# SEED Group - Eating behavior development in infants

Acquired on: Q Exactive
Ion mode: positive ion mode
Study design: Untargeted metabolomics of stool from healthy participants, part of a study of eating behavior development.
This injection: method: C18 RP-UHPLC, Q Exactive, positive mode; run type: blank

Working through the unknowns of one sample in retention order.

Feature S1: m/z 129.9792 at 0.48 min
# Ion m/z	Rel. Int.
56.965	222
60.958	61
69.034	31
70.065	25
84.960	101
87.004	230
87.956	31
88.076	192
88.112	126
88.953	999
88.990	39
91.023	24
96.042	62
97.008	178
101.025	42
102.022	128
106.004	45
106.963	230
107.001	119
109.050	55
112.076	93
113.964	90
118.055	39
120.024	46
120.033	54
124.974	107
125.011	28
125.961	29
Unassigned.

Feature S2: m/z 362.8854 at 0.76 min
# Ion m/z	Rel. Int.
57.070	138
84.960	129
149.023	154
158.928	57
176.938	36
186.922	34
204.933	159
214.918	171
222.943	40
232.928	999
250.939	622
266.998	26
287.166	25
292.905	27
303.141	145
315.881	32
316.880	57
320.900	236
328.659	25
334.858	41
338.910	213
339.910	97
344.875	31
Likely inorganic or metal-containing ion. (p = 0.80)

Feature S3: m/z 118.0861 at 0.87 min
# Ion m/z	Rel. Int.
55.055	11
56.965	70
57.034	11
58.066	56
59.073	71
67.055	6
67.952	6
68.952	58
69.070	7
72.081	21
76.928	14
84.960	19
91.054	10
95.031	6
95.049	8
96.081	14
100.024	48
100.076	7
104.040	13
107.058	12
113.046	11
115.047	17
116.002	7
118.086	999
Ion formula C5H12NO2+; adduct and structure open.

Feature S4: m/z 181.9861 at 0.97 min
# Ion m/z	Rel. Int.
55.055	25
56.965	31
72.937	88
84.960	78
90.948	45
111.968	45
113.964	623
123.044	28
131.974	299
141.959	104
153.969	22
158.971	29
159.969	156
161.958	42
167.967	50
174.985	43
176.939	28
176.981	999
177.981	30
Likely inorganic or metal-containing ion. (p = 0.80)

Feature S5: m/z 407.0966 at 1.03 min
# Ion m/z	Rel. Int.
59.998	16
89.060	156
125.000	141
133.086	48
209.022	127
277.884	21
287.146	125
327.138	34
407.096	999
Small ions: 89.060 C4H9O2+. Often a marker: 89.060 (polyethylene glycol unit); isomers are possible.

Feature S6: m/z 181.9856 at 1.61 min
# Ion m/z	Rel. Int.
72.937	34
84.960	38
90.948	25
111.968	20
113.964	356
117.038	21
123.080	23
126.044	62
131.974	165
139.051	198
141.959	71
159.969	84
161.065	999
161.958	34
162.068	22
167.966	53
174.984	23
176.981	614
Likely inorganic or metal-containing ion. (p = 0.80)

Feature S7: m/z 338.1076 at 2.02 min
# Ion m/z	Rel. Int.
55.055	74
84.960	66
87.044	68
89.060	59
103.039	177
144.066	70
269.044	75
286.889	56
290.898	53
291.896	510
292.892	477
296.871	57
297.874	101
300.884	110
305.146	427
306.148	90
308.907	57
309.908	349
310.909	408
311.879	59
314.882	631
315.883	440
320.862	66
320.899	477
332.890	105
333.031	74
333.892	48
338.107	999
Small ions: 103.039 C4H7O3+, 89.060 C4H9O2+, 87.044 C4H7O2+.

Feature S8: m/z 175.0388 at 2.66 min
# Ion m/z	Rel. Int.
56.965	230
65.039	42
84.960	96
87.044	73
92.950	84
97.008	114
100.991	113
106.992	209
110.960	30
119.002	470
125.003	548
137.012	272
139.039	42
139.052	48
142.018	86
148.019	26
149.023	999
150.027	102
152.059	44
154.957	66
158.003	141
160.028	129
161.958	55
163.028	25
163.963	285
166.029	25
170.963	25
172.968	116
Ion formula probably C10H7O3+. Some main peaks are unassigned, so the spectrum may be mixed.

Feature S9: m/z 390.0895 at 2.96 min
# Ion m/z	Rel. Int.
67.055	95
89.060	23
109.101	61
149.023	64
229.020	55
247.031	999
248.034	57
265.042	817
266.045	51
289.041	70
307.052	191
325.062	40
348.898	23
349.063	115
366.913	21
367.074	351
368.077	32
Small ions: 109.101 C8H13+, 67.055 C5H7+.

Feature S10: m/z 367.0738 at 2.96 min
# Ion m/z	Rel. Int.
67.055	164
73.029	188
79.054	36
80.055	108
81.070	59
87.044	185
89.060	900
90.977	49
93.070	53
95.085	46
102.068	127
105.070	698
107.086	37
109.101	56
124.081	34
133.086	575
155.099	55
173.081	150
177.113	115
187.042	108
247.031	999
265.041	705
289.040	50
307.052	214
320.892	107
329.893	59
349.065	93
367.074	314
Candidate ion formulas, none certain: C20H16O5P+ (score 0.60, explains 78%). If C20H16O5P+: peaks explained: 307.052 C18H12O3P+, 105.070 C8H9+, 93.070 C7H9+, 87.044 C4H7O2+, 81.070 C6H9+, 73.029 C3H5O2+, 67.055 C5H7+. Precursor loses C2H4O2 to 307.052.

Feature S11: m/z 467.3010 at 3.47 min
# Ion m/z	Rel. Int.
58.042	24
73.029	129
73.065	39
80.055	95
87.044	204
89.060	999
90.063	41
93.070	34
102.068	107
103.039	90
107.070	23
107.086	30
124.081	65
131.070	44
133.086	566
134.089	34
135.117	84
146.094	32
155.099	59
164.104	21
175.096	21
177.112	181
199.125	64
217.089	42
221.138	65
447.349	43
Candidate ion formulas, none certain: C26H43O7+ (score 0.28, explains 72%). Small ions: 135.117 C10H15+, 103.039 C4H7O3+, 89.060 C4H9O2+, 87.044 C4H7O2+, 73.029 C3H5O2+. Often a marker: 89.060 (polyethylene glycol unit); isomers are possible.

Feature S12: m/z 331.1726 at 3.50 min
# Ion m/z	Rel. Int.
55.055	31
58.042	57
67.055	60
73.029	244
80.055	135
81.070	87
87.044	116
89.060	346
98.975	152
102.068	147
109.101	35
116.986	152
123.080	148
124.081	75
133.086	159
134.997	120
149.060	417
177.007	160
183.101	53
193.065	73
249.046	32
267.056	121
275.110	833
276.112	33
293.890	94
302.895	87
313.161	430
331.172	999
Candidate ion formulas, none certain: C14H28NaO7+ (score 0.66, explains 60%). If right, neutral C14H28O7, [M+Na]+. If C14H28NaO7+: fragment formulas: 313.161 C14H26NaO6+, 275.110 C10H20NaO7+, 149.060 C9H9O2+, 123.080 C8H11O+, 109.101 C8H13+, 89.060 C4H9O2+, 87.044 C4H7O2+, 81.070 C6H9+, 73.029 C3H5O2+, 67.055 C5H7+. Precursor loses H2O to 313.161, C4H8 to 275.110.

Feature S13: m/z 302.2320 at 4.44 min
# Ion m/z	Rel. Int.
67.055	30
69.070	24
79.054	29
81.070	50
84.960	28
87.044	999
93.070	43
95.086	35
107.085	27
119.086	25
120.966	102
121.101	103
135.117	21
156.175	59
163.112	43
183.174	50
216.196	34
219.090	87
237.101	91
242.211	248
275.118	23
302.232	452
Ion formula probably C16H32NO4+. (p = 0.76).
Assigned peaks: 81.070 C6H9+ | 87.044 C4H7O2+ | 93.070 C7H9+ | 121.101 C9H13+ | 156.175 C10H22N+ | 163.112 C11H15O+ | 183.174 C12H23O+ | 242.211 C14H28NO2+ (loss of C2H4O2) | 302.232 C16H32NO4+ (precursor)

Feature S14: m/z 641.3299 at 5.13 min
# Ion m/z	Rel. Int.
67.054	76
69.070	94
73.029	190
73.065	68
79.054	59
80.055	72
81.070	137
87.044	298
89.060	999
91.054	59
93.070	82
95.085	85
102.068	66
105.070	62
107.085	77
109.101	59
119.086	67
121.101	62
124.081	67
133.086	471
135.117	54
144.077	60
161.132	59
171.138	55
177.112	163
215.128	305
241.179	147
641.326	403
C31H54KO11+; most likely C31H54O11 as [M+K]+. No structure assigned. This ion alone may not settle the call. (p = 0.70).
Assigned peaks: 67.054 C5H7+ | 69.070 C5H9+ | 73.029 C3H5O2+ | 73.065 C4H9O+ | 79.054 C6H7+ | 81.070 C6H9+ | 87.044 C4H7O2+ | 89.060 C4H9O2+ | 91.054 C7H7+ | 93.070 C7H9+ | 95.085 C7H11+ | 105.070 C8H9+ | 107.085 C8H11+ | 109.101 C8H13+ | 119.086 C9H11+ | 121.101 C9H13+ | 135.117 C10H15+ | 161.132 C12H17+ | 171.138 C10H19O2+ | 215.128 C11H19O4+ | 241.179 C14H25O3+ | 641.326 C31H54KO11+ (precursor)

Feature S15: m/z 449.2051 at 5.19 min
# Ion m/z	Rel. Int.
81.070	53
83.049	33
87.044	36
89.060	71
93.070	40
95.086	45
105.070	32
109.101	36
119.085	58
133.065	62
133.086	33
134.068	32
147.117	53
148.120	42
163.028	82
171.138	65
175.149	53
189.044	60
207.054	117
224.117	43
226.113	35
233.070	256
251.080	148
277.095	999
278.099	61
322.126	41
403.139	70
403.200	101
Precursor loses CH2O2 to 403.200. Small ions: 171.138 C10H19O2+, 147.117 C11H15+, 119.085 C9H11+, 89.060 C4H9O2+, 81.070 C6H9+.
